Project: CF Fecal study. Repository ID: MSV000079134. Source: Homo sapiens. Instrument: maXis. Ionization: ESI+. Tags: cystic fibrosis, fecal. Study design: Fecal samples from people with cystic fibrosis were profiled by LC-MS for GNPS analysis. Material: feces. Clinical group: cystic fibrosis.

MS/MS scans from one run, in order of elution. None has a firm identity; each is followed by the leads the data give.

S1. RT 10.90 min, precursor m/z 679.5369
1) (101.071, 10.3) (C4H9N2O+)
2) (125.072, 4.8)
3) (233.223, 4.5) (C12H29N2O2+)
4) (252.269, 4.2) (C17H34N+)
5) (294.277, 14.5) (C19H36NO+)
6) (312.290, 26.0) (C19H38NO2+)
7) (313.290, 5.1)
8) (520.503, 9.7)
9) (538.517, 100.0) (C34H68NO3+)
10) (539.521, 26.7)
11) (540.534, 6.5) (C34H70NO3+)
12) (636.490, 3.9)
13) (677.410, 5.4)
14) (679.535, 20.0) (precursor)
Tentatively the lipid PE-Cer 34:0;O3 (C36H75N2O7P, [M+H]+).

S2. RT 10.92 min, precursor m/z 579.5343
1) (121.101, 11.1) (C9H13+)
2) (135.117, 11.6) (C10H15+)
3) (149.132, 9.2) (C11H17+)
4) (151.147, 7.9) (C11H19+)
5) (163.150, 5.7)
6) (177.163, 9.1) (C13H21+)
7) (191.177, 6.1)
8) (247.242, 29.2) (C18H31+)
9) (265.253, 44.2) (C18H33O+)
10) (266.256, 9.1)
11) (297.279, 100.0) (C19H37O2+)
12) (298.281, 26.9)
13) (576.502, 14.9)
14) (577.507, 5.8)
Ion formula probably C37H71O4+.

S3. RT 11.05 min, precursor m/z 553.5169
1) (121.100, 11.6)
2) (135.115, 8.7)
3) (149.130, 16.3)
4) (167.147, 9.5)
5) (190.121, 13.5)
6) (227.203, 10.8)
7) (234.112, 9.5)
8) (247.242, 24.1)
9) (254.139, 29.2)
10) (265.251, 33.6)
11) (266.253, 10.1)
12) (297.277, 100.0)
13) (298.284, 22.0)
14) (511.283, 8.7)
Fragments with one fitting formula: 121.100 C9H13+. Candidate ion formulas, none certain: C35H69O4+, score 0.33.

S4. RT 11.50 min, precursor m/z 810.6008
1) (117.087, 7.4)
2) (118.094, 4.2)
3) (124.998, 6.4)
4) (146.986, 5.3)
5) (184.073, 100.0) (C5H15NO4P+)
6) (185.076, 9.5)
7) (231.126, 3.7)
8) (232.070, 4.7)
9) (810.597, 21.1) (precursor)
C46H85NO8P+; most likely C46H84NO8P as [M+H]+. No structure assigned. Class: Glycerophospholipids.

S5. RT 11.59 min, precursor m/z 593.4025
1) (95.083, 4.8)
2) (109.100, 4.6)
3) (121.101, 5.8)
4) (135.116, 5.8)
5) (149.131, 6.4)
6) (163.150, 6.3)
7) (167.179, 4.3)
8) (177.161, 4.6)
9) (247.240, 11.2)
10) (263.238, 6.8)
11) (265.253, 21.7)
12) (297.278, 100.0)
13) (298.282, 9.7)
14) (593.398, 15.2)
Fragments with one fitting formula: 135.116 C10H15+, 121.101 C9H13+.

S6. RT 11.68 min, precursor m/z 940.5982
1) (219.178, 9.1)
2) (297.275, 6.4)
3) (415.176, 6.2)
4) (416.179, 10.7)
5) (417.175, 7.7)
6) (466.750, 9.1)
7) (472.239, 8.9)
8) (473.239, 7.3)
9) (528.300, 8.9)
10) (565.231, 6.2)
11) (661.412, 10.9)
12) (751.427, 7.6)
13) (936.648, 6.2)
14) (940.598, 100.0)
Ion formula probably C56H84NaO10+. What was isolated is the M+1 isotope of that ion.

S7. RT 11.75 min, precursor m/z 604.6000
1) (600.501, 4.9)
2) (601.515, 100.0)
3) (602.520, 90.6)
Likely inorganic or metal-containing ion.

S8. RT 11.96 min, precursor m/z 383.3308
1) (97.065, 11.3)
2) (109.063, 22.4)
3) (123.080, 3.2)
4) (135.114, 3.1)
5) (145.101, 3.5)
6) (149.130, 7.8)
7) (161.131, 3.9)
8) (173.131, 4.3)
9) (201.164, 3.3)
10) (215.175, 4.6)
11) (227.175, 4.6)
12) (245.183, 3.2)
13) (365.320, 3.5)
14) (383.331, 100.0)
C27H43O+; most likely C27H42O as [M+H]+. No structure assigned.

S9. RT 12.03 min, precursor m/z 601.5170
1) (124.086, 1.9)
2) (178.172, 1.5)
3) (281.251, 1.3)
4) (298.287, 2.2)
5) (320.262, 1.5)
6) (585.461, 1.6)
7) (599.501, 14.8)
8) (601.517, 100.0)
Ion formula probably C37H70NaO4+. This ion alone may not settle the call.

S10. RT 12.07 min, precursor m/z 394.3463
1) (106.065, 0.8)
2) (134.096, 21.2) (C9H12N+)
3) (135.097, 1.3)
4) (251.169, 1.5)
5) (282.216, 1.4)
6) (322.253, 2.8) (C23H32N+ from *C(C)(C)c1ccc(Nc2ccc(C(C)(C)CC(C)(C)C)cc2)cc1)
7) (323.257, 2.8)
8) (324.261, 1.6)
9) (394.346, 100.0) (precursor)
Likely DODPA, CC(C)(C)CC(C)(C)c1ccc(Nc2ccc(C(C)(C)CC(C)(C)C)cc2)cc1 (C28H43N, [M+H]+). Class: Benzene and substituted derivatives.
Possible structures for C28H43N [M+H]+ (probability): DODPA, CC(C)(C)CC(C)(C)c1ccc(Nc2ccc(C(C)(C)CC(C)(C)C)cc2)cc1: 0.70; CCCCCC(C)(C)c1ccc(Nc2ccc(C(C)(C)CCCCC)cc2)cc1: 0.12; CCC(C)(C)C(C)(C)c1ccc(Nc2ccc(C(C)(C)C(C)(C)CC)cc2)cc1: 0.04; not listed: 0.14

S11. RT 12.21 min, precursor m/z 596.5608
1) (95.085, 4.6) (C7H11+)
2) (107.084, 3.2)
3) (111.116, 2.9)
4) (121.100, 4.8) (C9H13+)
5) (125.133, 3.6)
6) (135.116, 7.7) (C10H15+)
7) (149.132, 6.7) (C11H17+)
8) (177.162, 6.4) (C13H21+)
9) (191.179, 3.3)
10) (247.241, 15.2) (C18H31+)
11) (265.251, 25.7) (C18H33O+)
12) (297.279, 100.0) (C19H37O2+)
13) (298.280, 24.3)
14) (299.282, 4.4)
C37H74NO4+; most likely C37H70O4 as [M+NH4]+. No structure assigned.

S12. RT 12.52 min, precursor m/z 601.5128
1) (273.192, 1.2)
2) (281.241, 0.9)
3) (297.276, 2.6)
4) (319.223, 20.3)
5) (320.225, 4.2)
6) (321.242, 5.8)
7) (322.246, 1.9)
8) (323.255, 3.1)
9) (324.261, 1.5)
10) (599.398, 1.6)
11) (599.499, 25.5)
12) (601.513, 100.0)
Candidate ion formulas, none certain: C34H69N2O6+, score 0.18.

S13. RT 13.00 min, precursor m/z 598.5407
1) (123.115, 6.7)
2) (141.127, 11.3) (C9H17O+)
3) (165.090, 6.1) (C10H13O2+)
4) (177.163, 5.4) (C13H21+)
5) (221.224, 5.0)
6) (253.252, 8.9) (C17H33O+)
7) (263.236, 8.7) (C18H31O+)
8) (278.177, 6.4)
9) (281.247, 14.0) (C18H33O2+)
10) (298.285, 7.8)
11) (299.258, 100.0) (C18H35O3+)
12) (300.261, 23.1)
13) (301.269, 4.8)
14) (321.240, 6.6) (C20H33O3+)
Ion formula probably C36H72NO5+.

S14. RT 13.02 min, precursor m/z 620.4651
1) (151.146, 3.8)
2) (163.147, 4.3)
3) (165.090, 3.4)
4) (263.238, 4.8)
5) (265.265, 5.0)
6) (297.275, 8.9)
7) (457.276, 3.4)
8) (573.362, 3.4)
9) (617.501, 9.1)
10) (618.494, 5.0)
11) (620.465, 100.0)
Ion formula probably C33H67NO7P+.

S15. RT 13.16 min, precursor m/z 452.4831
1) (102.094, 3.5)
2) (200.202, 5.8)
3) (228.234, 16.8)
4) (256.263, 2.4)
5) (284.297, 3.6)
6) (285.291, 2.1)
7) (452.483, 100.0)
Ion formula C30H62NO+; adduct and structure open. A better scan would help confirm this.

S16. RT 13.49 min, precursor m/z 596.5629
1) (135.117, 11.9) (C10H15+)
2) (136.118, 4.0)
3) (149.133, 5.0) (C11H17+)
4) (151.148, 4.4) (C11H19+)
5) (163.149, 7.8)
6) (205.194, 4.9) (C15H25+)
7) (247.242, 17.3) (C18H31+)
8) (248.246, 5.7)
9) (265.254, 15.4)
10) (266.257, 7.4)
11) (297.278, 100.0) (C19H37O2+)
12) (298.282, 22.7)
13) (310.313, 7.7)
14) (594.597, 5.1)
C37H74NO4+; most likely C37H70O4 as [M+NH4]+. No structure assigned.

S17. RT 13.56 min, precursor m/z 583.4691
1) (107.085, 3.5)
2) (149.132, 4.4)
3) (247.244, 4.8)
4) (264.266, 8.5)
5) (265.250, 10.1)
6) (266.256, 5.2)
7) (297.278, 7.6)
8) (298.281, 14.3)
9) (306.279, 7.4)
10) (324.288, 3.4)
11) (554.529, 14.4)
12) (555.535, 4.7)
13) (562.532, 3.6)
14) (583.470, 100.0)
Ion formula probably C36H64NaO4+. A better scan would help confirm this.

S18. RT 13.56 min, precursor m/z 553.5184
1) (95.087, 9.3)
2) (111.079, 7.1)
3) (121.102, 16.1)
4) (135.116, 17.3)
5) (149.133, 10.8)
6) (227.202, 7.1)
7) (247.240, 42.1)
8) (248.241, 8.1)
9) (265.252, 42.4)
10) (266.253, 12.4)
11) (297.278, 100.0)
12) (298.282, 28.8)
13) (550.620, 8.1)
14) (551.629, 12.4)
Candidate ion formulas, none certain: C35H69O4+, score 0.82. If right, neutral C35H68O4, [M+H]+. Assuming C35H69O4+: peaks explained: 297.278 C19H37O2+, 265.252 C18H33O+, 247.240 C18H31+, 149.133 C11H17+, 135.116 C10H15+, 121.102 C9H13+.
